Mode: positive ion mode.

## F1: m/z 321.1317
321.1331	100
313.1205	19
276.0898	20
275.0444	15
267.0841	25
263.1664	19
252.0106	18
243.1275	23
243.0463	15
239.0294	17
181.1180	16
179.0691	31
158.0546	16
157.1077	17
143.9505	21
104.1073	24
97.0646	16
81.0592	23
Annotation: Low-mass fragments fit 157.1077 C6H13N4O+, 104.1073 C5H14NO+, 97.0646 C6H9O+. Observed at 4.8 min.

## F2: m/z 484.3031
484.3035	100	C22H47NO8P+ (precursor)
466.2854	13
463.1641	8
378.1056	9
307.1303	8
239.1194	13
226.1787	18	C13H24NO2+
209.0750	9
185.0731	10
184.0731	94	C5H15NO4P+
179.0305	8
177.9387	7
177.1125	15	C8H17O4+
145.0461	8
135.0820	9
109.0643	8	C7H9O+
104.1059	73	C5H14NO+
86.0961	8	C5H12N+
Annotation: Best ion formula, uncertain: C22H47NO8P+. Likely class: Glycerophospholipids. Confidence 0.78. Observed at 5.1 min.

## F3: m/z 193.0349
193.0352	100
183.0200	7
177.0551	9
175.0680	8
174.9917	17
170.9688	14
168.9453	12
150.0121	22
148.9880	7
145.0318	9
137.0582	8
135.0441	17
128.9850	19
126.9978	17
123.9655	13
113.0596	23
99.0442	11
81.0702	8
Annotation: Neutral losses: CH4S to 145.0318. Observed at 2.7 min.

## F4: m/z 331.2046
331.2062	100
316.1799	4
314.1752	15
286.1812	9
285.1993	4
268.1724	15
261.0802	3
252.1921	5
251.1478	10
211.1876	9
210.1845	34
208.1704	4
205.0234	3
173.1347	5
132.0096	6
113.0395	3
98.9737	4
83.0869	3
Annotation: Neutral losses: CH2O2 to 285.1993. Observed at 4.3 min.

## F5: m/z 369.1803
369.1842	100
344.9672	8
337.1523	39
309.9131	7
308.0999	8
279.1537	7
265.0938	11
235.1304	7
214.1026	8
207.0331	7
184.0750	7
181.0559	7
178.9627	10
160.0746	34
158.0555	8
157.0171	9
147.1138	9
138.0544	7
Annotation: Neutral losses: CH4O to 337.1523. Low-mass fragments fit 138.0544 C7H8NO2+. Observed at 3.5 min.

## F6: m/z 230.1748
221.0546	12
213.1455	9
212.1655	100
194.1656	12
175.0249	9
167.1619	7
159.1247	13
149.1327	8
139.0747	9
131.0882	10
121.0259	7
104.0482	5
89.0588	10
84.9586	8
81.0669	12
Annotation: The ion is C12H24NO3+. Observed at 4.6 min.

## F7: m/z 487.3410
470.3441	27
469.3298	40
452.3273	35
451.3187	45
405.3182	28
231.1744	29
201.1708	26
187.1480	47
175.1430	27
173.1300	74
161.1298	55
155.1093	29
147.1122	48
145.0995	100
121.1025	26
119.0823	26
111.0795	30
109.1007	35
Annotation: The ion is C30H47O5+. Much of the strong signal is not assigned to this ion. Observed at 5.5 min.

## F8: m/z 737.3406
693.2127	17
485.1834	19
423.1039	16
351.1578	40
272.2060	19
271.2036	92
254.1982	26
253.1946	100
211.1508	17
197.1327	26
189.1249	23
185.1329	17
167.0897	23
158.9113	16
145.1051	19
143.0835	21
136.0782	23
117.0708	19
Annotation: Not annotated. Observed at 5.1 min.

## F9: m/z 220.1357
211.0959	10
205.1064	8
205.0482	17
203.1087	100	C10H19O2S+ (NH3 lost)
186.9912	11
185.9834	8
183.0049	11
165.0125	15
146.9930	15
145.0349	12
143.0946	12
142.0196	10
129.0437	12
125.0945	11
121.0654	8	C8H9O+ (C2H13NOS lost)
118.9300	11
101.0445	11
97.1008	36	C7H13+
Annotation: Ion C10H22NO2S+, likely [M+H]+ of C10H21NO2S; structure open. A better scan would help confirm this. Confidence 0.75. Observed at 3.6 min.

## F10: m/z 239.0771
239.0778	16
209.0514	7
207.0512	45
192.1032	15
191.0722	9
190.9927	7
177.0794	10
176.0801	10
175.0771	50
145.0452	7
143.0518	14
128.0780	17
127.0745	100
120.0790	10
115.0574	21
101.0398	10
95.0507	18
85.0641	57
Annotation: Neutral losses: CH4O to 207.0512. Low-mass fragments fit 85.0641 C5H9O+. Observed at 3.2 min.

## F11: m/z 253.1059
253.1047	22	C13H17O5+ (precursor)
247.0685	9
235.0963	17	C13H15O4+ (H2O lost)
207.1036	28
206.0142	19
195.0952	9
195.0382	11
194.0889	11
193.0849	100	C11H13O3+ (C2H4O2 lost)
183.0252	9
179.0681	21
165.0844	9
165.0520	11
162.0376	15
159.0731	11
150.9440	9
147.0804	14	C10H11O+
121.0615	9
Annotation: The ion is C13H17O5+. A better scan would help confirm this. Confidence 0.93. Observed at 4.1 min.

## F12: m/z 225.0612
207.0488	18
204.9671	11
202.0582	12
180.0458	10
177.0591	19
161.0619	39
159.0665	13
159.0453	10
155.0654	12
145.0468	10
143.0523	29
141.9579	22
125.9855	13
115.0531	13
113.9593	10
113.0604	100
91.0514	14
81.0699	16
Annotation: Low-mass fragments fit 159.0665 C8H7N4+. Observed at 2.5 min.

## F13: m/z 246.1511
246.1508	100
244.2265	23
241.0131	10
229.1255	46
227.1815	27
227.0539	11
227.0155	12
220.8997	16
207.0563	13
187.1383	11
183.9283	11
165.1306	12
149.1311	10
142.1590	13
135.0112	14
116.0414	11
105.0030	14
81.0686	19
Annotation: Best ion formula, uncertain: C12H24NO2S+. A better scan would help confirm this. Observed at 5.2 min.

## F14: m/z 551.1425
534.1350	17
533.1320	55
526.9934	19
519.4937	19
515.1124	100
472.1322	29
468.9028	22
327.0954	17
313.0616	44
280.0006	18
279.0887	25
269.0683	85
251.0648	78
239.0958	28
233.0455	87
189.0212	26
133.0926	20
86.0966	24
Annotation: Neutral losses: H2O to 533.1320. Low-mass fragments fit 86.0966 C5H12N+. Observed at 3.4 min.

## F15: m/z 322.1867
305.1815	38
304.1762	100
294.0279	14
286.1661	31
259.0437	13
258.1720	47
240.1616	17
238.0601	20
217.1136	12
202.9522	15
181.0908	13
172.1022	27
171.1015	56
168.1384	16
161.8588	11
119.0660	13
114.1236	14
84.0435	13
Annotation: Neutral losses: H2O to 304.1762, 2 H2O to 286.1661. Low-mass fragments fit 171.1015 C9H15O3+, 168.1384 C10H18NO+. Observed at 2.5 min.

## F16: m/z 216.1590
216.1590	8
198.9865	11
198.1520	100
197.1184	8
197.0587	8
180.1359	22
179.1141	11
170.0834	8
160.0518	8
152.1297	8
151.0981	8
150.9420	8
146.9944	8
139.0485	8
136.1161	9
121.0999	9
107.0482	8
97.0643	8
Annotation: The ion is C11H22NO3+. Observed at 4.0 min.

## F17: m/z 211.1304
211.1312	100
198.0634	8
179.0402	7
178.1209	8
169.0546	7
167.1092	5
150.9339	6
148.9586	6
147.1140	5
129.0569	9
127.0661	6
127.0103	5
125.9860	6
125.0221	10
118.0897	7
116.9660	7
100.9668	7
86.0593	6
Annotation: Neutral losses: CH2O2 + H2O to 147.1140. Observed at 3.2 min.

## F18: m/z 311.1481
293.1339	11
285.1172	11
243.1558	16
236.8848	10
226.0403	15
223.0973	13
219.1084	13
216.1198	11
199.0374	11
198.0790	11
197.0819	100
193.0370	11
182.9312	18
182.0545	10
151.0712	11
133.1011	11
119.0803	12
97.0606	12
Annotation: Best ion formula, uncertain: C16H23O6+. A better scan would help confirm this. Much of the strong signal is not assigned to this ion. Observed at 3.7 min.

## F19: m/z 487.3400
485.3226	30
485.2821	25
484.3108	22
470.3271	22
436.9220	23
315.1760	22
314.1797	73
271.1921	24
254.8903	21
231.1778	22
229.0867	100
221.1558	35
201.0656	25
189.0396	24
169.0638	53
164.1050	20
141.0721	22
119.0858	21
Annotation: No confident match or formula. Observed at 4.9 min.

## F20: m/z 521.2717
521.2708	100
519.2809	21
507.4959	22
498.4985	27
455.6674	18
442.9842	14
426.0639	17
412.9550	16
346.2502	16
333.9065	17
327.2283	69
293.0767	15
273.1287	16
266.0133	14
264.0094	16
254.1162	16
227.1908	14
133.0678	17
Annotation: Best ion formula, uncertain: C26H42NaO9+. Much of the strong signal is not assigned to this ion. Observed at 4.6 min.

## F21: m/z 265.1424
265.1392	11
248.1382	8
247.1332	9
229.1191	6
152.0764	23
151.0743	100	C9H11O2+
123.0792	10	C8H11O+
Annotation: Ion C15H21O4+, likely [M+H]+ of C15H20O4; structure open. A better scan would help confirm this. Confidence 0.84. Observed at 5.0 min.
Chance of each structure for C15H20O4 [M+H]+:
Gamma-CEHC, Cc1c(O)cc2c(c1C)OC(C)(CCC(=O)O)CC2 (40%)
Cc1cc(O)c(C)c2c1OC(C)(CCC(=O)O)CC2 (22%)
none of these (38%)

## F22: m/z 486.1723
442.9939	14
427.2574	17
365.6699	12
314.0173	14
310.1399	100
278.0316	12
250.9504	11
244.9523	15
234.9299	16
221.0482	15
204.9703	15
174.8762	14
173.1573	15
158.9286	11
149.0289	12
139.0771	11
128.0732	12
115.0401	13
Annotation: Best ion formula, uncertain: C23H29NNaO9+. Another ion of the same compound would help confirm this. Much of the strong signal is not assigned to this ion. Observed at 4.3 min.

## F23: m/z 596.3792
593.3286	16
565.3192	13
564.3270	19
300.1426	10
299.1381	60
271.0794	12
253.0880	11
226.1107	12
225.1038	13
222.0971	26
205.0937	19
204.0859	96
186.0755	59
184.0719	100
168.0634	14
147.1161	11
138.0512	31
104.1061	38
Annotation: Low-mass fragments fit 147.1161 C11H15+, 104.1061 C5H14NO+. Observed at 5.3 min.

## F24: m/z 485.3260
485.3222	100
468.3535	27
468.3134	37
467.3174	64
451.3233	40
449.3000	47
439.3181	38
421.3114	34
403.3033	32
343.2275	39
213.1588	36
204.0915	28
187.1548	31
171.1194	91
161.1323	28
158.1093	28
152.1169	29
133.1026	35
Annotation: The ion is C30H45O5+. Observed at 5.6 min.

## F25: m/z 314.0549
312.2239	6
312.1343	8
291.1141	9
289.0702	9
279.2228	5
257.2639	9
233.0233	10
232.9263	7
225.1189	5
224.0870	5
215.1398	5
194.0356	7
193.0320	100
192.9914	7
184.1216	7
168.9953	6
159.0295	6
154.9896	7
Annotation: Formula candidates: C16H10F2N3S+ 0.58. Top candidate: [M+H]+ of C16H9F2N3S. Observed at 2.8 min.

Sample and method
Organism: Homo sapiens
MS platform: maXis 4G
Preparation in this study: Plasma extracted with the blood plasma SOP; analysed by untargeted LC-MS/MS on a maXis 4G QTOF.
Sample: clinical group: healthy; material: blood plasma
Title: Nobel twin study blood plasma
